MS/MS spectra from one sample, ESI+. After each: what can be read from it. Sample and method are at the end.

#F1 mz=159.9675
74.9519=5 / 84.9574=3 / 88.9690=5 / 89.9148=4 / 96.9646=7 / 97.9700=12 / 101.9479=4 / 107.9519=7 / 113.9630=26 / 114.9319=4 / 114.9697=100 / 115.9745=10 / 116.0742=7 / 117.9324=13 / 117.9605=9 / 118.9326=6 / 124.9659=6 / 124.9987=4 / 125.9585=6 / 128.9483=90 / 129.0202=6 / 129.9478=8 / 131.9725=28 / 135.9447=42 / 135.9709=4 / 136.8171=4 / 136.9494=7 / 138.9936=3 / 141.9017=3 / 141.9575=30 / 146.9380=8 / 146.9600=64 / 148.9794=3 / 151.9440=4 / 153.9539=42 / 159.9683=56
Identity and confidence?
Likely inorganic or metal-containing ion. Elutes at 14.8 min.

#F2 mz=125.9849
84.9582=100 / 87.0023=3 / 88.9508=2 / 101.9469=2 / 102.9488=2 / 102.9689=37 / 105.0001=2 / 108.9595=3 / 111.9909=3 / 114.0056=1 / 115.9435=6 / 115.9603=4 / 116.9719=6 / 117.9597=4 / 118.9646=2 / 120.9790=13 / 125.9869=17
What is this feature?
Reads as calcium adduct ion (CaC3H4NO2+). Elutes at 14.8 min.

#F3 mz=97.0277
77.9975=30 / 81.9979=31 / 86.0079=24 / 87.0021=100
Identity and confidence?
Tentative composition C5H5O2+. This scan alone may not settle the call. Elutes at 14.8 min.

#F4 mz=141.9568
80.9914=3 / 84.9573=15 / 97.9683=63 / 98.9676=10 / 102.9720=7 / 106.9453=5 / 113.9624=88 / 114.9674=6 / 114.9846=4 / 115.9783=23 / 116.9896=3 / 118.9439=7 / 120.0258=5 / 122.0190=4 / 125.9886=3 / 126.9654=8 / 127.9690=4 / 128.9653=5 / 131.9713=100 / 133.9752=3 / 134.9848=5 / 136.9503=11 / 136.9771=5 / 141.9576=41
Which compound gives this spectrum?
Likely inorganic or metal-containing ion. Elutes at 14.8 min.

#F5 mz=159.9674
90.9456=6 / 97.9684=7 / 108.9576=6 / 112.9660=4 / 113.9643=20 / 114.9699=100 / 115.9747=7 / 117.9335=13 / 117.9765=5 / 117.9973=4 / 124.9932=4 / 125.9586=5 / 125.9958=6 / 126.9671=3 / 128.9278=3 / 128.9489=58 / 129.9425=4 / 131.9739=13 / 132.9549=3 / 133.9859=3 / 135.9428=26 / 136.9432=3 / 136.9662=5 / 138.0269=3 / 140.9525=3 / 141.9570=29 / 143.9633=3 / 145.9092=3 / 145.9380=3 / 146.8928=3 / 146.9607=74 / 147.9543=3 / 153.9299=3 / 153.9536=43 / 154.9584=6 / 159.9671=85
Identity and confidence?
Likely inorganic or metal-containing ion. Elutes at 14.9 min.

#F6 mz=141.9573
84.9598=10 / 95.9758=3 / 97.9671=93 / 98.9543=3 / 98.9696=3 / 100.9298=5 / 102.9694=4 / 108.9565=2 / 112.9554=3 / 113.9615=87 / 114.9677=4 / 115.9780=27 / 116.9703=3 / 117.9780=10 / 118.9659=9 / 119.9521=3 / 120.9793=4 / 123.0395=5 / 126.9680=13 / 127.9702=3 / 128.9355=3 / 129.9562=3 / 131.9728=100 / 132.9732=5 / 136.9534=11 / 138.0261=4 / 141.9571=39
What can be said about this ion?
Likely inorganic or metal-containing ion. Elutes at 14.9 min.

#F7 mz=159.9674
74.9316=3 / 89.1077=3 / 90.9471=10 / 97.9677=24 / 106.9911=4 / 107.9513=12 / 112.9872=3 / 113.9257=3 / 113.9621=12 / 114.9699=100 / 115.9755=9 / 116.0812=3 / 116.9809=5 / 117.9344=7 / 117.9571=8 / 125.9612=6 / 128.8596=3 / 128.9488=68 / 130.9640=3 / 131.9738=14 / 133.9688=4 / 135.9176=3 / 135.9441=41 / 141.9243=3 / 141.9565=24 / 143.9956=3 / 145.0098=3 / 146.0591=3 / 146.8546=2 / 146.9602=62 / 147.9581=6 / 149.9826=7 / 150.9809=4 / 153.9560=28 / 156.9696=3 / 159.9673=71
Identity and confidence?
Likely inorganic or metal-containing ion. Elutes at 14.9 min.

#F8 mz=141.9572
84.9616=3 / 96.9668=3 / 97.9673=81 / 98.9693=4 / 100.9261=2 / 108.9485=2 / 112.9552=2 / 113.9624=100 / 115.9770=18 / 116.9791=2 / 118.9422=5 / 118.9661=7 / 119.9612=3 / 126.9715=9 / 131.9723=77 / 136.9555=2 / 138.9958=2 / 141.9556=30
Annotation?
Likely inorganic or metal-containing ion. Elutes at 14.9 min.

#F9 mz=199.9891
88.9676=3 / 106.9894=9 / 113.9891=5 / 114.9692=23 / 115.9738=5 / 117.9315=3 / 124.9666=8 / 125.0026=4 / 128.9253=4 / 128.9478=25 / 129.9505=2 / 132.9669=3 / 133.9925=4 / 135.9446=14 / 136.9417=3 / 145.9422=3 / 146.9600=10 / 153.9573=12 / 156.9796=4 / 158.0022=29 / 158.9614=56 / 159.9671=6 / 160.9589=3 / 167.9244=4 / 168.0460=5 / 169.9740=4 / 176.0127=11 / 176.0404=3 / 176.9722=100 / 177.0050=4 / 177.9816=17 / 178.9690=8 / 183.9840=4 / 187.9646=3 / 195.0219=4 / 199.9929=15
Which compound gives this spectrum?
Likely inorganic or metal-containing ion. Elutes at 14.9 min.

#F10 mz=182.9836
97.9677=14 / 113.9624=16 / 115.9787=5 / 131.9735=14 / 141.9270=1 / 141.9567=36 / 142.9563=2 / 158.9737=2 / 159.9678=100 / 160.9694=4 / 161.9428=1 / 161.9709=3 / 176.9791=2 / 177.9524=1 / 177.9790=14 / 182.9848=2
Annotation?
Likely inorganic or metal-containing ion. Elutes at 14.9 min.

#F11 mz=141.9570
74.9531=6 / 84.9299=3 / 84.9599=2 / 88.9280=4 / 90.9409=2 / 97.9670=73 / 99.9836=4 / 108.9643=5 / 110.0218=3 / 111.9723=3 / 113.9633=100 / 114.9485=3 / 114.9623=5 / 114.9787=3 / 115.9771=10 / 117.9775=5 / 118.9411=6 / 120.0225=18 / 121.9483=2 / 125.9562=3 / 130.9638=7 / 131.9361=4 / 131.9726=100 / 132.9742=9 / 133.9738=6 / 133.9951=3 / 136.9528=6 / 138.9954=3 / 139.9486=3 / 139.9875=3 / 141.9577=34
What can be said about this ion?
Likely inorganic or metal-containing ion. Elutes at 14.9 min.

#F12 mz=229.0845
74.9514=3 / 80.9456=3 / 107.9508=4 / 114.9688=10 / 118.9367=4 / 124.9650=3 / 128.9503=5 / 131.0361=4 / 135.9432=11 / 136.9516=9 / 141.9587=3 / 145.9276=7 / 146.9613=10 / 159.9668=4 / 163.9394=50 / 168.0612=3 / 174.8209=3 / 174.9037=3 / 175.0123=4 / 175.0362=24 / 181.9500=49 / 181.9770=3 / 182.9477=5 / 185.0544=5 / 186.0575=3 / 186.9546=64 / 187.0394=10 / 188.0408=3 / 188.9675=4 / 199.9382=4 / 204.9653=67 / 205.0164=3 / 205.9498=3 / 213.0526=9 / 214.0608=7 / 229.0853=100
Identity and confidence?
Likely formula C14H12O3 ([M+H]+, ion C14H13O3+). Much of the strong signal is not assigned to this ion. Elutes at 14.9 min.

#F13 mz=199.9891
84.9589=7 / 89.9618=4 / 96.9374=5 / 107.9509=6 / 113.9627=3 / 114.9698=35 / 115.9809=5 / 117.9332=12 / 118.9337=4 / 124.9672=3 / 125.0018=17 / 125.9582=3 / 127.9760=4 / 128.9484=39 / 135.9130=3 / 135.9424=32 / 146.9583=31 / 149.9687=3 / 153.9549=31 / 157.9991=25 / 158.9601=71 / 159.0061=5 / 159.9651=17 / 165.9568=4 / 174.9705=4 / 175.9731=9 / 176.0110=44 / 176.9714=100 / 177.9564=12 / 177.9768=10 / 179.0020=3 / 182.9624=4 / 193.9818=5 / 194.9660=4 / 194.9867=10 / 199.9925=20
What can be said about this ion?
Likely inorganic or metal-containing ion. Elutes at 14.9 min.

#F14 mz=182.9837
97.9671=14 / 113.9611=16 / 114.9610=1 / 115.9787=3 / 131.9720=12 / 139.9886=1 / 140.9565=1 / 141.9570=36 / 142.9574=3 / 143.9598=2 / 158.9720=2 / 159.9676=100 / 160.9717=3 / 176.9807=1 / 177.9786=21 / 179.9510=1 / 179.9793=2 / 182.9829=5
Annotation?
Likely inorganic or metal-containing ion. Elutes at 14.9 min.

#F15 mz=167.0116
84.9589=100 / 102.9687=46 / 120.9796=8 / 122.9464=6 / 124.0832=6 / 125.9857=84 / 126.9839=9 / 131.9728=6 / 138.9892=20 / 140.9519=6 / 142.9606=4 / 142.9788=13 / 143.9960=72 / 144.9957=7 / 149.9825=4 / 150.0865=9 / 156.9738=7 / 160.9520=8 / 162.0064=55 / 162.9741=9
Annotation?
Likely inorganic or metal-containing ion. Elutes at 14.9 min.

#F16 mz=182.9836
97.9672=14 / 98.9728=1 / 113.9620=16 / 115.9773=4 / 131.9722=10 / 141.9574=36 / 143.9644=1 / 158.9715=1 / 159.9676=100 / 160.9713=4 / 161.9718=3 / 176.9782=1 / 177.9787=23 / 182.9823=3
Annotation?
Likely inorganic or metal-containing ion. Elutes at 14.9 min.

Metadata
Organism: Citrus sinensis
Mass spectrometer: maXis 4G
Preparation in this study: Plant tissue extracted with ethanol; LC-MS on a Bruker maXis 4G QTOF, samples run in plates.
Material: Leaf
Genotype: rootstock: Sour Orange
Strain: Parson Brown
Health: Unclassified
Hlb disease rating: 2
Project: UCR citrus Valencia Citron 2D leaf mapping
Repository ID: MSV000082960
